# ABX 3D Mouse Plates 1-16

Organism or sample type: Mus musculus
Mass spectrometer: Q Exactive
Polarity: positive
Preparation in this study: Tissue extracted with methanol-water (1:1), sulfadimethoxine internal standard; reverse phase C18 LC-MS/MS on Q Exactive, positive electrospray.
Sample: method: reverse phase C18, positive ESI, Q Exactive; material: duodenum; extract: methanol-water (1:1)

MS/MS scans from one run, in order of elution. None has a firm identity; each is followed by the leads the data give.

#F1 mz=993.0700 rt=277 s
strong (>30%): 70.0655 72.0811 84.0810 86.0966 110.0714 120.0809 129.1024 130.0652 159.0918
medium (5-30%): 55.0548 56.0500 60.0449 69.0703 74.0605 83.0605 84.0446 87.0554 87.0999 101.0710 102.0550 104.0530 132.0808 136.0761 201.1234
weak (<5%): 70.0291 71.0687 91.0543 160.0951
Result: By mass alone: 159.0918 C10H11N2+, 136.0761 C8H10NO+, 132.0808 C9H10N+, 130.0652 C9H8N+, 120.0809 C8H10N+, 110.0714 C5H8N3+, 102.0550 C4H8NO2+, 101.0710 C4H9N2O+, 87.0554 C3H7N2O+, 86.0966 C5H12N+, 84.0810 C5H10N+, 84.0446 C4H6NO+, 83.0605 C4H7N2+, 74.0605 C3H8NO+, 72.0811 C4H10N+, 70.0655 C4H8N+, 69.0703 C5H9+, 60.0449 C2H6NO+, 56.0500 C3H6N+, 55.0548 C4H7+.

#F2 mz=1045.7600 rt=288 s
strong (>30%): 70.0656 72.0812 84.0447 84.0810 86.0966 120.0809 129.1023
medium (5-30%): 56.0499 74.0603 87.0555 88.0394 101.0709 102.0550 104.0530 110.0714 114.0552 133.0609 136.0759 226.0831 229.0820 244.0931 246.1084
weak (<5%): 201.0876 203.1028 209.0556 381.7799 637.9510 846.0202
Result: By mass alone: 136.0759 C8H10NO+, 120.0809 C8H10N+, 114.0552 C5H8NO2+, 110.0714 C5H8N3+, 102.0550 C4H8NO2+, 101.0709 C4H9N2O+, 88.0394 C3H6NO2+, 87.0555 C3H7N2O+, 86.0966 C5H12N+, 84.0810 C5H10N+, 84.0447 C4H6NO+, 74.0603 C3H8NO+, 72.0812 C4H10N+, 70.0656 C4H8N+, 56.0499 C3H6N+.

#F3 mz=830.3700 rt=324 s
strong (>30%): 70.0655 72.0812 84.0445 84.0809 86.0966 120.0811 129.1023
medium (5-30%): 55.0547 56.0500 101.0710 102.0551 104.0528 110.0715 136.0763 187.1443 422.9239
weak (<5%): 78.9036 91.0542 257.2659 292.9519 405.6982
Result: By mass alone: 136.0763 C8H10NO+, 120.0811 C8H10N+, 110.0715 C5H8N3+, 102.0551 C4H8NO2+, 101.0710 C4H9N2O+, 86.0966 C5H12N+, 84.0809 C5H10N+, 84.0445 C4H6NO+, 72.0812 C4H10N+, 70.0655 C4H8N+, 56.0500 C3H6N+, 55.0547 C4H7+.

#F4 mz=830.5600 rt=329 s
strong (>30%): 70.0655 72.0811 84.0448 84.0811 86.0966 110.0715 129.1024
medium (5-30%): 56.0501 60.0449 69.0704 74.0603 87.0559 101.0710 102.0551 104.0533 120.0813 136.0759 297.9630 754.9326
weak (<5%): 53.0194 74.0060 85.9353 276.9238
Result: By mass alone: 136.0759 C8H10NO+, 120.0813 C8H10N+, 110.0715 C5H8N3+, 102.0551 C4H8NO2+, 101.0710 C4H9N2O+, 87.0559 C3H7N2O+, 86.0966 C5H12N+, 84.0811 C5H10N+, 84.0448 C4H6NO+, 74.0603 C3H8NO+, 72.0811 C4H10N+, 70.0655 C4H8N+, 69.0704 C5H9+, 60.0449 C2H6NO+, 56.0501 C3H6N+.

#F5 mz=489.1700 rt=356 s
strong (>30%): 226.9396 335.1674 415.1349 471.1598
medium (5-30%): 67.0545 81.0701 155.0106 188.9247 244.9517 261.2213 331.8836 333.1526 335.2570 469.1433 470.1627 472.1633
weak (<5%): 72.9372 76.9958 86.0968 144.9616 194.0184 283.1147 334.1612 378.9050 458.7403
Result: Precursor loses H2O to 471.1598. By mass alone: 81.0701 C6H9+, 67.0545 C5H7+.

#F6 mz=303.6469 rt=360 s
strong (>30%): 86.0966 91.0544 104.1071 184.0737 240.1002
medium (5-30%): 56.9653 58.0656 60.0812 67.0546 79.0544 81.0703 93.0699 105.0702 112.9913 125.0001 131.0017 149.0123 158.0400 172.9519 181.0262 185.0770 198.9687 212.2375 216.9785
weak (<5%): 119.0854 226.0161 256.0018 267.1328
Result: By mass alone: 93.0699 C7H9+, 91.0544 C7H7+, 86.0966 C5H12N+, 81.0703 C6H9+, 79.0544 C6H7+, 67.0546 C5H7+, 60.0812 C3H10N+, 58.0656 C3H8N+.

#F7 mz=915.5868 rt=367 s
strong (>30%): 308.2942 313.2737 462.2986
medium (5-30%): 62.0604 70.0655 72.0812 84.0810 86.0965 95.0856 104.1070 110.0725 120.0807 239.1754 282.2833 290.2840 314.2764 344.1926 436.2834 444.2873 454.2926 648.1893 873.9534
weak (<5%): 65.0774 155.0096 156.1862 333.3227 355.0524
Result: By mass alone: 120.0807 C8H10N+, 104.1070 C5H14NO+, 95.0856 C7H11+, 86.0965 C5H12N+, 84.0810 C5H10N+, 72.0812 C4H10N+, 70.0655 C4H8N+, 62.0604 C2H8NO+.

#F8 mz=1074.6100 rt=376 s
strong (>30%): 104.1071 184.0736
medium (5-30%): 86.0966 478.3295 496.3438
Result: By mass alone: 104.1071 C5H14NO+, 86.0966 C5H12N+.

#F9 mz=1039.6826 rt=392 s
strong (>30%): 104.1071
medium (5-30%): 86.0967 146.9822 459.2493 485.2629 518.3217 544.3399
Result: By mass alone: 104.1071 C5H14NO+, 86.0967 C5H12N+.

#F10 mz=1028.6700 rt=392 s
strong (>30%): 104.1071 [C5H14NO+]
medium (5-30%): 86.0966 [C5H12N+] 146.9822 184.0734 [C5H15NO4P+] 459.2478
weak (<5%): 70.0654 [C4H8N+] 71.9674 105.1107 183.8851 345.0111
Result: A weak lead: LPC 17:2, C25H48NO7P, [2M+NH4]+. This ion alone may not settle the call.

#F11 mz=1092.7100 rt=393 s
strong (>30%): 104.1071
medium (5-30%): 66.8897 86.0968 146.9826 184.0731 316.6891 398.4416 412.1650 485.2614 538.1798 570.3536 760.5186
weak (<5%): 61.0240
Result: By mass alone: 104.1071 C5H14NO+, 86.0968 C5H12N+.

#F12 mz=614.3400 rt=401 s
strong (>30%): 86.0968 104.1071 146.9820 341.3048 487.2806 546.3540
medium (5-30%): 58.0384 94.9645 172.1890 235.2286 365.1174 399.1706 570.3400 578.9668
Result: By mass alone: 104.1071 C5H14NO+, 86.0968 C5H12N+.

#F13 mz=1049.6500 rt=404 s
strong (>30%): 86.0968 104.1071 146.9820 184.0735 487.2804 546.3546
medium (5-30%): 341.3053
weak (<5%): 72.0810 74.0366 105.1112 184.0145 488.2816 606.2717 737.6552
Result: By mass alone: 104.1071 C5H14NO+, 86.0968 C5H12N+.

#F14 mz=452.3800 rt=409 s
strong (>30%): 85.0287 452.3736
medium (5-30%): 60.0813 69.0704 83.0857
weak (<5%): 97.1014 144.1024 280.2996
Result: By mass alone: 85.0287 C4H5O2+, 83.0857 C6H11+, 69.0704 C5H9+, 60.0813 C3H10N+.

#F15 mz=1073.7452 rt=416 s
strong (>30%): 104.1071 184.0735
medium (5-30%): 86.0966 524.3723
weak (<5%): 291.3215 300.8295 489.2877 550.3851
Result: By mass alone: 104.1071 C5H14NO+, 86.0966 C5H12N+.

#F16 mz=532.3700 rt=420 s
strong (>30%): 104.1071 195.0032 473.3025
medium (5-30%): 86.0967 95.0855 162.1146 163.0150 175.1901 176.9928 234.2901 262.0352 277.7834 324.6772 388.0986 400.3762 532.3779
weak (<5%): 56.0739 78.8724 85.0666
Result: By mass alone: 104.1071 C5H14NO+, 95.0855 C7H11+, 86.0967 C5H12N+.

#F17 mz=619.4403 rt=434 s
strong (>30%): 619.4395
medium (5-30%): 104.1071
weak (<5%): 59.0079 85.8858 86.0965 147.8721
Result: By mass alone: 104.1071 C5H14NO+, 86.0965 C5H12N+.
